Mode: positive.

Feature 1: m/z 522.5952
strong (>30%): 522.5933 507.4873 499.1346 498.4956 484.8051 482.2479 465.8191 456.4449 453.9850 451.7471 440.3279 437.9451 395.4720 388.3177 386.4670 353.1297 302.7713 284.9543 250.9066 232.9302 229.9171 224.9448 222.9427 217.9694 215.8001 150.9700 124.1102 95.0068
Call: Tentative composition C36H76N+. Some main peaks are unassigned, so the spectrum may be mixed. Elutes at 0.8 min.

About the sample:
Species: Homo sapiens
Acquired on: maXis
Sample: clinical group: healthy; material: skin swab, ring finger; method: C18 reverse phase, ESI positive, maXis Impact HD; extract: ethanol-water (1:1)
Study: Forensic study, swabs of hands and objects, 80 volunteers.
Tags: Forensic, Objects, Human habitat, Hands, Skin, Swab
MassIVE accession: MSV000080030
